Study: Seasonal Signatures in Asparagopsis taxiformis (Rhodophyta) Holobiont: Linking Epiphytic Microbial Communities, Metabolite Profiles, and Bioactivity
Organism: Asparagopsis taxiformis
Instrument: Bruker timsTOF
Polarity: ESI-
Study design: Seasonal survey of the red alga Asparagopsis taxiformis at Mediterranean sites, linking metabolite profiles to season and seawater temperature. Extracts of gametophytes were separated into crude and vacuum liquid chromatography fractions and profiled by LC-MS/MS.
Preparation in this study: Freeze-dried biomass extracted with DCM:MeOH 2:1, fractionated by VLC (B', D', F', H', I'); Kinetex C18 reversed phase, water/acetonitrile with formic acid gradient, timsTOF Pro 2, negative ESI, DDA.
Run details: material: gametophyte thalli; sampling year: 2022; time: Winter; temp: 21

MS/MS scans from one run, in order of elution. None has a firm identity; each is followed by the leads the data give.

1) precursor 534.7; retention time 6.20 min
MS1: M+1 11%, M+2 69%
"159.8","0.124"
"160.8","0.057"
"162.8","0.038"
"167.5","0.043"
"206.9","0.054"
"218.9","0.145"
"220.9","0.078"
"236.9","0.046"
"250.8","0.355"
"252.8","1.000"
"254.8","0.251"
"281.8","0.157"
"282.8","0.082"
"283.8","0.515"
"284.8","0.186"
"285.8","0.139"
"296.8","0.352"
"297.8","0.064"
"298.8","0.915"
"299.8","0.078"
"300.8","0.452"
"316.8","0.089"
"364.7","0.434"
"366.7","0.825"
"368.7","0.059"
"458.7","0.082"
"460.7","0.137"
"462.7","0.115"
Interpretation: Reads as inorganic or metal-containing ion. This scan alone may not settle the call.

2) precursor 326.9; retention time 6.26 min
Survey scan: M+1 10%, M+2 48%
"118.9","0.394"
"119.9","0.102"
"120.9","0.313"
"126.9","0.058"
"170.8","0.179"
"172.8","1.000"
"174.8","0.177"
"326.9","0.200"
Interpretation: Reads as inorganic or metal-containing ion. This scan alone may not settle the call.

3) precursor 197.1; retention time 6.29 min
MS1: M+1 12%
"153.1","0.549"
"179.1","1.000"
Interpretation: Composition C11H17O3-; not identified further. This scan alone may not settle the call.

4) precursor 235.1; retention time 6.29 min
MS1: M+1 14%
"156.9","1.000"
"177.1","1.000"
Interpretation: Ion formula probably C11H15N4O2-. This scan alone may not settle the call.

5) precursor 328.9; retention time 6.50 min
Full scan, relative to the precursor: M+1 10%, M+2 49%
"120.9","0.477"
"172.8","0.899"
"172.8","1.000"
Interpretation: Reads as inorganic or metal-containing ion. This scan alone may not settle the call.

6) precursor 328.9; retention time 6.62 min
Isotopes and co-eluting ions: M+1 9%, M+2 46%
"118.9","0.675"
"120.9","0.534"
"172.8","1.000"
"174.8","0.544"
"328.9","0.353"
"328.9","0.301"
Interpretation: Reads as inorganic or metal-containing ion. This scan alone may not settle the call.

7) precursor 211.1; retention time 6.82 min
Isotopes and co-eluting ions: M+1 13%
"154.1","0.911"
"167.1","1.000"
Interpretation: Composition C12H19O3-; not identified further. This scan alone may not settle the call.

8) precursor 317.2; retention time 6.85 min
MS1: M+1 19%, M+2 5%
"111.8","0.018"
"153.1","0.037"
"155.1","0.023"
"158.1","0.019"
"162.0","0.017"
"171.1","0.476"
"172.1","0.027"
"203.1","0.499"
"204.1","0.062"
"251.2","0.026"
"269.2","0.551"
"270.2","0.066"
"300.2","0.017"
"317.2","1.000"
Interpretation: Ion C17H33O3S-, likely [M-H]- of C17H34O3S; structure open. This scan alone may not settle the call.
Possible structures for C17H34O3S [M-H]- (probability): CCCCCCC(O)C(CCCCCCCC(=O)O)SC (in silico) (0.12) | other (0.88)

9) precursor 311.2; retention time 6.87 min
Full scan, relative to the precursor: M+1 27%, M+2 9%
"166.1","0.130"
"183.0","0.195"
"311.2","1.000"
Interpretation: Ion C17H27O3S-, likely [M-H]- of C17H28O3S; structure open. This scan alone may not settle the call.
Possible structures for C17H28O3S [M-H]- (probability): 4-undecan-3-ylbenzenesulfonic acid, CCCCCCCCC(CC)c1ccc(S(=O)(=O)O)cc1 (0.12) | 4-undecan-6-ylbenzenesulfonic acid, CCCCCC(CCCCC)c1ccc(S(=O)(=O)O)cc1 (0.10) | C11-LAS, CCCCCCC(CCCC)c1ccc(S(=O)(=O)O)cc1 (0.06) | 4-undecan-2-ylbenzenesulfonic acid, CCCCCCCCCC(C)c1ccc(S(=O)(=O)O)cc1 (0.06) | other (0.66)

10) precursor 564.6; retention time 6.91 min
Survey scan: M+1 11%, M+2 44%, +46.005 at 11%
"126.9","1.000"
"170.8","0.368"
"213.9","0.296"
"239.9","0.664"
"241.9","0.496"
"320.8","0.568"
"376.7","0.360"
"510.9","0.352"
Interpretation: Reads as inorganic or metal-containing ion. This scan alone may not settle the call.

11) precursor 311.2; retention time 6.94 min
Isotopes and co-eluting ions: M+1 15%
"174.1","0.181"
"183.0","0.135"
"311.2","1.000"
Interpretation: Composition C17H27O3S-; not identified further. This scan alone may not settle the call.

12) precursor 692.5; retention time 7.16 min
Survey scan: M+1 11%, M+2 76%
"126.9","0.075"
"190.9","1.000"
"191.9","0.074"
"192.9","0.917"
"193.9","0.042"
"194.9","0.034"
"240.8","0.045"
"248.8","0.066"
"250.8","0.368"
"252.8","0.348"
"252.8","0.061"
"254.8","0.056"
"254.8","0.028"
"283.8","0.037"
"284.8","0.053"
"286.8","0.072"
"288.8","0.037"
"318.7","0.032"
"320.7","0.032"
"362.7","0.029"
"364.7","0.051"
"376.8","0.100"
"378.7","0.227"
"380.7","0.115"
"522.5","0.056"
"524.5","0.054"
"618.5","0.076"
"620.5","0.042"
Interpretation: Reads as inorganic or metal-containing ion. This scan alone may not settle the call.

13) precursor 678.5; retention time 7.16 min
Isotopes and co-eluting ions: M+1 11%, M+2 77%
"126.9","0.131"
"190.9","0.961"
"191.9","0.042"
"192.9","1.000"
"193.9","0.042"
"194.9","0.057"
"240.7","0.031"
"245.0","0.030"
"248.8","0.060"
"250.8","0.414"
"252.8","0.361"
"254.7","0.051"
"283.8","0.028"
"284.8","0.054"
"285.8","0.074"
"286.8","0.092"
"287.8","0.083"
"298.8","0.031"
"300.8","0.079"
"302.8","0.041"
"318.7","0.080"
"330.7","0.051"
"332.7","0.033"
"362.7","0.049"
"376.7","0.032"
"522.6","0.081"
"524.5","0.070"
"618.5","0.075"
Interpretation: Reads as inorganic or metal-containing ion. This scan alone may not settle the call.

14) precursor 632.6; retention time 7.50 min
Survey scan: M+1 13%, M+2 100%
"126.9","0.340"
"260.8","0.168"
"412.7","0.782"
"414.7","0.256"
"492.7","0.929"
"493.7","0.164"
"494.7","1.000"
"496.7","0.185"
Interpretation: Reads as inorganic or metal-containing ion. This scan alone may not settle the call.

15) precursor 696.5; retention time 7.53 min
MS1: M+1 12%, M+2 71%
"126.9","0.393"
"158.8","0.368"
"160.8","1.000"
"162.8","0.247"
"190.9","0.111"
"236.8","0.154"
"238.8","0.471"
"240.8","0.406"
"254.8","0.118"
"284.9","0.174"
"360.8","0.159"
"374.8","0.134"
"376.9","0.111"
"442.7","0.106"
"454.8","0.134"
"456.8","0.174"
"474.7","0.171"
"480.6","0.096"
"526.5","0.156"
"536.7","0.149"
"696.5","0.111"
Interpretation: Reads as inorganic or metal-containing ion. This scan alone may not settle the call.
